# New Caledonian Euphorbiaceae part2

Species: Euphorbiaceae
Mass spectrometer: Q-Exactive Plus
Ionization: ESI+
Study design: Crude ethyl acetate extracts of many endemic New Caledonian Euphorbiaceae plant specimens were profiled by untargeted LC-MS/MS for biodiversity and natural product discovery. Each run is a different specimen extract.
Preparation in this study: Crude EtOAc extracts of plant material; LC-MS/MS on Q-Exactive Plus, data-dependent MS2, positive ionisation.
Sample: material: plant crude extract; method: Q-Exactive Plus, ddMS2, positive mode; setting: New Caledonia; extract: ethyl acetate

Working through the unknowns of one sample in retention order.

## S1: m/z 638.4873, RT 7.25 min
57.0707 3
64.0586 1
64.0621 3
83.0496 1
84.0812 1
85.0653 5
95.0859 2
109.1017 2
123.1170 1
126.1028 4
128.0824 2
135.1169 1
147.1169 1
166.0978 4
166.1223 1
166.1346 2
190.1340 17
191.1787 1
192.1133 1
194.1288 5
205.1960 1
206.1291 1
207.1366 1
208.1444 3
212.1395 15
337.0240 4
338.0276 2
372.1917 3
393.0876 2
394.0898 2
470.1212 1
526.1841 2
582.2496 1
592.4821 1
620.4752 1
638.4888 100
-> Fragments with one fitting formula: 166.1346 C9H16N3+, 166.0978 C8H12N3O+, 147.1169 C11H15+, 135.1169 C10H15+, 128.0824 C5H10N3O+, 126.1028 C6H12N3+, 109.1017 C8H13+, 95.0859 C7H11+, 85.0653 C5H9O+, 84.0812 C5H10N+, 83.0496 C5H7O+.

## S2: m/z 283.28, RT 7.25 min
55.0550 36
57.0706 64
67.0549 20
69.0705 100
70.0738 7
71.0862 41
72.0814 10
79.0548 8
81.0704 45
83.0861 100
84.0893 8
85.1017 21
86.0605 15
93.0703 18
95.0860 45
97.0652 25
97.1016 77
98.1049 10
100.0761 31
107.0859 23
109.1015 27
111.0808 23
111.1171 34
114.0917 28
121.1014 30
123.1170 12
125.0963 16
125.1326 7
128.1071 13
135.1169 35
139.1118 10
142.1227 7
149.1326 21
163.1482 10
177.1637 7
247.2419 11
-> Fragments with one fitting formula: 83.0861 C6H11+, 81.0704 C6H9+, 79.0548 C6H7+, 72.0814 C4H10N+, 71.0862 C5H11+, 69.0705 C5H9+, 67.0549 C5H7+.

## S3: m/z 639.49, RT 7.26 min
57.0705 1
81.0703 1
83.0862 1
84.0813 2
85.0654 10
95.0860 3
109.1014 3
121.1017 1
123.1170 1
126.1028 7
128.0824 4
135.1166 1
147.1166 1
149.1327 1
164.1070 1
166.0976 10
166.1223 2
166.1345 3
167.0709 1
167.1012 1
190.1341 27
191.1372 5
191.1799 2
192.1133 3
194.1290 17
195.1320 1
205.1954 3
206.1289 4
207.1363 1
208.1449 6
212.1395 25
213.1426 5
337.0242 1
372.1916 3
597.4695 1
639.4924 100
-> Fragments with one fitting formula: 166.1345 C9H16N3+, 166.0976 C8H12N3O+, 128.0824 C5H10N3O+, 126.1028 C6H12N3+, 109.1014 C8H13+, 95.0860 C7H11+, 85.0654 C5H9O+, 84.0813 C5H10N+.

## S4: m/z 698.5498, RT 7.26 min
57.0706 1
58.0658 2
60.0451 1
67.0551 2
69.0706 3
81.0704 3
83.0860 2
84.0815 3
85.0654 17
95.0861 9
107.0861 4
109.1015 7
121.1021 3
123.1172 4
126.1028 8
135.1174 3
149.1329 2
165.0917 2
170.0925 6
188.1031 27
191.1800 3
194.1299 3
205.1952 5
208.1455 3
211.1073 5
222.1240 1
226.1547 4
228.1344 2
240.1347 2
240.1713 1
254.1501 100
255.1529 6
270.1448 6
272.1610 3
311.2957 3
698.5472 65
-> Fragments with one fitting formula: 170.0925 C7H12N3O2+, 126.1028 C6H12N3+, 109.1015 C8H13+, 95.0861 C7H11+, 85.0654 C5H9O+.

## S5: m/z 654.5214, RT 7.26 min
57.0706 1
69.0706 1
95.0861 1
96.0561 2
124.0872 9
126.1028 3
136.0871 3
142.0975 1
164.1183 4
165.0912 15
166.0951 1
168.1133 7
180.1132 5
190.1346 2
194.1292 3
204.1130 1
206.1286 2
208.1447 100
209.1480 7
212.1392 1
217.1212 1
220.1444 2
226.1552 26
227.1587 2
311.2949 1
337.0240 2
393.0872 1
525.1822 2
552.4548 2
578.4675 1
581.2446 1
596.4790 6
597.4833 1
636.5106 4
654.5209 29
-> Fragments with one fitting formula: 168.1133 C8H14N3O+, 124.0872 C6H10N3+.

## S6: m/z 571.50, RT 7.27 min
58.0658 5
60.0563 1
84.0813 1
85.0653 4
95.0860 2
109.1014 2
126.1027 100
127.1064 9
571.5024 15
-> Fragments with one fitting formula: 126.1027 C6H12N3+, 58.0658 C3H8N+.

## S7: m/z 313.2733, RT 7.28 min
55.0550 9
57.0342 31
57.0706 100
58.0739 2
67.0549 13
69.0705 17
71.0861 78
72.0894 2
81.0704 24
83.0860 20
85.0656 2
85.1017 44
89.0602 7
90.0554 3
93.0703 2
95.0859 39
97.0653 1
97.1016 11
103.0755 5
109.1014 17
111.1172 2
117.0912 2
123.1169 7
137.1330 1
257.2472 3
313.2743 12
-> Fragments with one fitting formula: 123.1169 C9H15+, 109.1014 C8H13+, 97.1016 C7H13+, 95.0859 C7H11+, 89.0602 C4H9O2+, 85.1017 C6H13+, 83.0860 C6H11+, 81.0704 C6H9+, 71.0861 C5H11+, 69.0705 C5H9+, 67.0549 C5H7+.

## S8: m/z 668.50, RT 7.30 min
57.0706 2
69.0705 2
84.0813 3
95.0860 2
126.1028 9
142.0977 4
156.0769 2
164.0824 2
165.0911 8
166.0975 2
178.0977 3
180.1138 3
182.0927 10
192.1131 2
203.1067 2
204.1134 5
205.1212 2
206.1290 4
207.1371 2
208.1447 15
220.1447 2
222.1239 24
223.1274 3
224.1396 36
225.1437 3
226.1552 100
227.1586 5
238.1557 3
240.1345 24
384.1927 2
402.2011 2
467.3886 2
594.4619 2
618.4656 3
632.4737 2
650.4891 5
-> Fragments with one fitting formula: 126.1028 C6H12N3+.

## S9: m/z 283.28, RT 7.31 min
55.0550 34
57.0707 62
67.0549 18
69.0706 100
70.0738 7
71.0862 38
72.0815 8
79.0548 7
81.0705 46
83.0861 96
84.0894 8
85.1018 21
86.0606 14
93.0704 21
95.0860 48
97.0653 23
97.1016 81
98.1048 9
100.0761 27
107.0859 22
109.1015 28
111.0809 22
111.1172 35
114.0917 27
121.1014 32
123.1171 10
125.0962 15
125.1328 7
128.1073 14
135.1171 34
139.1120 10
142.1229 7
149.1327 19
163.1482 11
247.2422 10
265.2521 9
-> Fragments with one fitting formula: 83.0861 C6H11+, 81.0705 C6H9+, 79.0548 C6H7+, 72.0815 C4H10N+, 71.0862 C5H11+, 69.0706 C5H9+, 67.0549 C5H7+.

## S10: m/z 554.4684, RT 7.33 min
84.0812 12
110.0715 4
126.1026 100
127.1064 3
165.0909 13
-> Fragments with one fitting formula: 126.1026 C6H12N3+, 84.0812 C5H10N+.

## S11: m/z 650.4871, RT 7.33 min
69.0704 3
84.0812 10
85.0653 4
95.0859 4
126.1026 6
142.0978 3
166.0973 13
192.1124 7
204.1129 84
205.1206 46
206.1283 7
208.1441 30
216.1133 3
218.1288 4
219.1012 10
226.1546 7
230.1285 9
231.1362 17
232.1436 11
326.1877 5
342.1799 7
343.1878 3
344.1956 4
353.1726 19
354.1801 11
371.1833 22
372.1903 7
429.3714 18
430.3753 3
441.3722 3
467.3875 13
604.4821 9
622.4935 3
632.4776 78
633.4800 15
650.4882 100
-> Fragments with one fitting formula: 166.0973 C8H12N3O+, 126.1026 C6H12N3+, 84.0812 C5H10N+.

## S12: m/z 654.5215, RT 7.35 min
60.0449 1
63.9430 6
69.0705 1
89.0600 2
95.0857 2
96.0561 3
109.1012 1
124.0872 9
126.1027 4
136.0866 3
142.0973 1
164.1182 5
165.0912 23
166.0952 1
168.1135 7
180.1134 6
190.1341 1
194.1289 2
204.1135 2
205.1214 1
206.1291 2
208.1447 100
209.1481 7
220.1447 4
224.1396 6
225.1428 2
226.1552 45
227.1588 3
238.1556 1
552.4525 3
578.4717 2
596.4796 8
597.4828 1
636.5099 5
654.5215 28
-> Fragments with one fitting formula: 168.1135 C8H14N3O+, 124.0872 C6H10N3+.

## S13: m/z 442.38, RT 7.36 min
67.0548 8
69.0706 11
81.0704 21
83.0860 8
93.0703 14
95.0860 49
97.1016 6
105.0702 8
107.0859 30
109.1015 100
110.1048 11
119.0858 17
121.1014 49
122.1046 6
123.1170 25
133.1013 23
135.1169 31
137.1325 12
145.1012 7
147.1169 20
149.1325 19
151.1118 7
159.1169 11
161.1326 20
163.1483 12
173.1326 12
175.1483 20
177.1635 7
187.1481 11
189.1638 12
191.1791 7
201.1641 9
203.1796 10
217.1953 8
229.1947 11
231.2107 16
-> Fragments with one fitting formula: 173.1326 C13H17+, 163.1483 C12H19+, 161.1326 C12H17+, 159.1169 C12H15+, 151.1118 C10H15O+, 149.1325 C11H17+, 147.1169 C11H15+, 145.1012 C11H13+, 137.1325 C10H17+, 135.1169 C10H15+, 133.1013 C10H13+, 123.1170 C9H15+, 121.1014 C9H13+, 119.0858 C9H11+, 109.1015 C8H13+, 107.0859 C8H11+, 105.0702 C8H9+, 97.1016 C7H13+, 95.0860 C7H11+, 93.0703 C7H9+, 83.0860 C6H11+, 81.0704 C6H9+, 69.0706 C5H9+, 67.0548 C5H7+.

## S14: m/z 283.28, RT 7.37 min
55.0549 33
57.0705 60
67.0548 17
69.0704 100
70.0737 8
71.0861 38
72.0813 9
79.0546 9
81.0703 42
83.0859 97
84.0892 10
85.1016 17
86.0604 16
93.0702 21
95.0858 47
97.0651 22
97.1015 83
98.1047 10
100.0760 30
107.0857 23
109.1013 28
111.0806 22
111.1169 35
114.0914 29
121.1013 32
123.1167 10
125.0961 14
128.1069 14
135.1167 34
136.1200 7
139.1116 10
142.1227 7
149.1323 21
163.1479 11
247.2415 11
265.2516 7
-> Fragments with one fitting formula: 83.0859 C6H11+, 81.0703 C6H9+, 79.0546 C6H7+, 72.0813 C4H10N+, 71.0861 C5H11+, 69.0704 C5H9+, 67.0548 C5H7+, 57.0705 C4H9+, 55.0549 C4H7+.

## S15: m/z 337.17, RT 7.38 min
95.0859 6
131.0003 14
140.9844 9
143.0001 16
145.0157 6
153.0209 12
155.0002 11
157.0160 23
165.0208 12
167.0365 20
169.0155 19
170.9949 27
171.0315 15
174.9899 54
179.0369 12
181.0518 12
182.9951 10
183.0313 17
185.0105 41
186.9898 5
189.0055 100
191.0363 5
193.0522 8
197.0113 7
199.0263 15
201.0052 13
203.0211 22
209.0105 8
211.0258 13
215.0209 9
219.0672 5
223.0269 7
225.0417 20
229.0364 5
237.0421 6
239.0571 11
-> Likely nickel adduct ion: NiC15H35O2S+.

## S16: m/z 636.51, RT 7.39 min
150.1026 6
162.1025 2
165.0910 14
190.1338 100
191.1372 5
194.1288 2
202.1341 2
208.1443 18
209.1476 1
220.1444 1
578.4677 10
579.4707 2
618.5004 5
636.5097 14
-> Fragments with one fitting formula: 150.1026 C8H12N3+.
